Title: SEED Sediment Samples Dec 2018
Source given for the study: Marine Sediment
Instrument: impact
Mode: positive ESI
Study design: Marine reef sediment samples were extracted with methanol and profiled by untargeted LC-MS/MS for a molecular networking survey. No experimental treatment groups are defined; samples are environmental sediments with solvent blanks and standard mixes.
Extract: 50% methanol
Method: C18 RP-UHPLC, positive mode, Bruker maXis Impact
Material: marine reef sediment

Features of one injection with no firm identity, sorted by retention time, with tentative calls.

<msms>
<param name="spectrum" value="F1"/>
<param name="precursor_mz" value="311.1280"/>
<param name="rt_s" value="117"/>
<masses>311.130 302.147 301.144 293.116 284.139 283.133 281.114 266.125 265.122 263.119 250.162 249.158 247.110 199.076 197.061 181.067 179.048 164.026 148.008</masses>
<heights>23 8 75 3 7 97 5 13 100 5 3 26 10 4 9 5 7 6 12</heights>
<ann>"C19H19O4+ (precursor)" "" "" "" "" "C18H19O3+" "" "" "C18H17O2+" "" "" "" "" "" "" "" "C13H7O+" "" ""</ann>
</msms>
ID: Ion formula probably C19H19O4+.

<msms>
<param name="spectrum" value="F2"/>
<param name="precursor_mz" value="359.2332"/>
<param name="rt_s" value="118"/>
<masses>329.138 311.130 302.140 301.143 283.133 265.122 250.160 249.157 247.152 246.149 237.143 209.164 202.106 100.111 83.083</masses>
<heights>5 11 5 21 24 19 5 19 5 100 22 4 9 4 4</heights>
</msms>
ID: Formula candidates: C21H31N2O3+ (30% of fragment height).

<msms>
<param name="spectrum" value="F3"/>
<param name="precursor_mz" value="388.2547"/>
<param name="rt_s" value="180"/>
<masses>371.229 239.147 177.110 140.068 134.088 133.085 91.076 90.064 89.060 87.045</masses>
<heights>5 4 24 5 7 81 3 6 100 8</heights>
<ann>"" "" "" "" "" "C6H13O3+ (piece *CCOCCOCCO)" "" "" "C4H9O2+ (piece *CCOCCO)" "C4H7O2+"</ann>
</msms>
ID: Likely Octaethylene glycol, OCCOCCOCCOCCOCCOCCOCCOCCO (C16H34O9, [M+NH4]+). Class: Organooxygen compounds.
Structure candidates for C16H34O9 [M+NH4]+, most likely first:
Octaethylene glycol, OCCOCCOCCOCCOCCOCCOCCOCCO, p=87%
other, p=13%

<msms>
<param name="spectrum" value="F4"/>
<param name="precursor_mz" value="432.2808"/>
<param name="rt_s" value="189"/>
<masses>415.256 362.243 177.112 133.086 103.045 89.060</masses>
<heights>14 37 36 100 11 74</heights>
<ann>"" "" "C8H17O4+ (piece *CCOCCOCCOCCO)" "C6H13O3+ (piece *CCOCCOCCO)" "" "C4H9O2+ (piece *CCOCCO)"</ann>
</msms>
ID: Likely Nonaethylene glycol, OCCOCCOCCOCCOCCOCCOCCOCCOCCO (C18H38O10, [M+NH4]+).
Structure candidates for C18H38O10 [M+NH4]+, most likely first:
Nonaethylene glycol, OCCOCCOCCOCCOCCOCCOCCOCCOCCO, p=85%
other, p=15%

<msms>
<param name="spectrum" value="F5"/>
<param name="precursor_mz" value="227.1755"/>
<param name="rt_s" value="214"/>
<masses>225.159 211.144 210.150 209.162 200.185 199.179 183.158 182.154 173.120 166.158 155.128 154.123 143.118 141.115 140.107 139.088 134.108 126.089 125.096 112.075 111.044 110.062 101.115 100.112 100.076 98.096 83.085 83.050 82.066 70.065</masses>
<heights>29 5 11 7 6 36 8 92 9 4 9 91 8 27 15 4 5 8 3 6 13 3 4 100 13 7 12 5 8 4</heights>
<ann>"" "C11H19N2O2+" "" "" "" "" "" "C11H20NO+" "" "" "" "C9H16NO+" "" "" "C8H14NO+" "" "" "" "" "C6H10NO+" "C6H7O2+" "" "" "C6H14N+" "C5H10NO+" "C6H12N+" "C6H11+" "" "" ""</ann>
</msms>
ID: Tentatively 1,8-diazacyclotetradecane-2,7-dione, O=C1CCCCC(=O)NCCCCCCN1 (C12H22N2O2, [M+H]+).
Structure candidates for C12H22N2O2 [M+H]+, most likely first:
1,8-diazacyclotetradecane-2,7-dione, O=C1CCCCC(=O)NCCCCCCN1, p=58%
other, p=42%

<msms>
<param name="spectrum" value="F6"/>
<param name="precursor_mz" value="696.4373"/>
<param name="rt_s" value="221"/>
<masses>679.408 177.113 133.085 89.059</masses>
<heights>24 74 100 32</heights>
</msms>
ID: The ion is C30H66NO16+.

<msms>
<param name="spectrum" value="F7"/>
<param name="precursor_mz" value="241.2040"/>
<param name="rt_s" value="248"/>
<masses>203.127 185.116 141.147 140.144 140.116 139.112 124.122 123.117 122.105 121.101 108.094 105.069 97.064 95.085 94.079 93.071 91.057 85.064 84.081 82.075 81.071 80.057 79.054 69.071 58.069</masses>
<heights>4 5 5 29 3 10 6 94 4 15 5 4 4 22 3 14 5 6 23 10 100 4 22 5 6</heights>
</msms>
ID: By mass alone: 140.144 C9H18N+, 84.081 C5H10N+.

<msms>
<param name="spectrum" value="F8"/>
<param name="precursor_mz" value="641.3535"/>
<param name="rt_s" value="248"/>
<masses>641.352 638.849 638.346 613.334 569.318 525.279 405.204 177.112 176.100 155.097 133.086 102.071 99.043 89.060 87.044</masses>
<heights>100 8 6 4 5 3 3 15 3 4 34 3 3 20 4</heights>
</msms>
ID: By mass alone: 133.086 C6H13O3+, 87.044 C4H7O2+.

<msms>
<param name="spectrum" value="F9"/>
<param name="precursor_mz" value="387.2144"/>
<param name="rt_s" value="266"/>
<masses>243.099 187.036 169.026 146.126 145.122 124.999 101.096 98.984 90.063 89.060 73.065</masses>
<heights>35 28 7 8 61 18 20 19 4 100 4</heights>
<ann>"C8H20O6P+ (piece *OP(=O)(O)OCCOCCOCCCC)" "C4H12O6P+" "C4H10O5P+" "" "C8H17O2+ (piece *CCOCCOCCCC)" "C2H6O4P+" "C6H13O+ (piece *CCOCCCC)" "H4O4P+" "" "C4H9O2+" ""</ann>
</msms>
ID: Likely bis[2-(2-butoxyethoxy)ethyl] hydrogen phosphate, CCCCOCCOCCOP(=O)(O)OCCOCCOCCCC (C16H35O8P, [M+H]+). Class: Organic phosphoric acids and derivatives.
Structure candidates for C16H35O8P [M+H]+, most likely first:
bis[2-(2-butoxyethoxy)ethyl] hydrogen phosphate, CCCCOCCOCCOP(=O)(O)OCCOCCOCCCC, p=70%
other, p=30%

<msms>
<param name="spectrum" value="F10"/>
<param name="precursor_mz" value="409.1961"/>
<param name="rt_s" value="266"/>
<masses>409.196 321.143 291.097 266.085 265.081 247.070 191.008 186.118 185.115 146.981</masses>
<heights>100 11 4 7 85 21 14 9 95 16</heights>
<ann>"C16H35NaO8P+ (precursor)" "C12H27NaO6P+" "C10H21NaO6P+" "" "C8H19NaO6P+" "C8H17NaO5P+" "C4H9NaO5P+" "" "C8H18NaO3+" "C2H5NaO4P+"</ann>
</msms>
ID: Tentatively bis[2-(2-butoxyethoxy)ethyl] hydrogen phosphate, CCCCOCCOCCOP(=O)(O)OCCOCCOCCCC (C16H35O8P, [M+Na]+). Class: Organic phosphoric acids and derivatives.
Structure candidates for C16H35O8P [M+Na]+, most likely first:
bis[2-(2-butoxyethoxy)ethyl] hydrogen phosphate, CCCCOCCOCCOP(=O)(O)OCCOCCOCCCC, p=69%
other, p=31%

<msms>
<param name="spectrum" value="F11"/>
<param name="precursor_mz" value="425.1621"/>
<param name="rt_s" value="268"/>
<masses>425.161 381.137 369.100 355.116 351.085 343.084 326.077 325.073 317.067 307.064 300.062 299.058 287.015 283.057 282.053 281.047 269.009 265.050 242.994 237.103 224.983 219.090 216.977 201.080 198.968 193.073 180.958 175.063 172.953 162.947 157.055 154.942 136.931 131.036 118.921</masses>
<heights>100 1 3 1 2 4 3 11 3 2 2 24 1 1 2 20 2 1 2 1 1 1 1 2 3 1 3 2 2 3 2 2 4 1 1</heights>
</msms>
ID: Reads as metal adduct ion.

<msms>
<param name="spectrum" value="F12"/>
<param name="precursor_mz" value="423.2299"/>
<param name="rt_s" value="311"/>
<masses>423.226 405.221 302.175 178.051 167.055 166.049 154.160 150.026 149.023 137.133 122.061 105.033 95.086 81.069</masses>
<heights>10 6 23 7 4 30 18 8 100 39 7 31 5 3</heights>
<ann>"C25H31N2O4+ (precursor)" "" "C18H24NO3+" "" "" "C8H8NO3+" "" "" "C8H5O3+" "C10H17+" "C7H8NO+" "C7H5O+" "C7H11+" ""</ann>
</msms>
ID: C25H31N2O4+; most likely C25H30N2O4 as [M+H]+. No structure assigned. Class: Benzene and substituted derivatives.

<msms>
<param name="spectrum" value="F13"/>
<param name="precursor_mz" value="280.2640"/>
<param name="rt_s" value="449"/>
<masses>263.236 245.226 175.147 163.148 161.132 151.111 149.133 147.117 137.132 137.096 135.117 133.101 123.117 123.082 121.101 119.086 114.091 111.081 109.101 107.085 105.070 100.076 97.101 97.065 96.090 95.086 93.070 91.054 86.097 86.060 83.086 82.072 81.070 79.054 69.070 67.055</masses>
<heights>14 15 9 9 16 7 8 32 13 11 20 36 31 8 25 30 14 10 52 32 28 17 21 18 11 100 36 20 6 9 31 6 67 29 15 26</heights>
<ann>"C18H31O+" "C18H29+" "" "C12H19+" "" "C10H15O+" "C11H17+" "C11H15+" "C10H17+" "C9H13O+" "C10H15+" "C10H13+" "C9H15+" "" "C9H13+" "" "C6H12NO+" "C7H11O+" "C8H13+" "C8H11+" "C8H9+" "C5H10NO+" "C7H13+" "C6H9O+" "" "C7H11+" "C7H9+" "C7H7+" "C5H12N+" "C4H8NO+" "C6H11+" "" "C6H9+" "C6H7+" "C5H9+" "C5H7+"</ann>
</msms>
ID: A weak lead: FA 18:2 amide, C18H33NO, [M+H]+.

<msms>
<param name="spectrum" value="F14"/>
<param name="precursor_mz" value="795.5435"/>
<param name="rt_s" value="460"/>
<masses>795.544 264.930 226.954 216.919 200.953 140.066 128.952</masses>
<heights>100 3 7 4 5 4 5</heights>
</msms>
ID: Ion formula probably C39H80NaO14+. This ion alone may not settle the call.

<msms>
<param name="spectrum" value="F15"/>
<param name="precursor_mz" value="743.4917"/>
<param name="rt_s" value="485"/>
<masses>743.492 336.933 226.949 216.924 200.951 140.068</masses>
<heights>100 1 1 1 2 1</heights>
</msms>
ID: The ion is C38H72NaO12+. This ion alone may not settle the call.
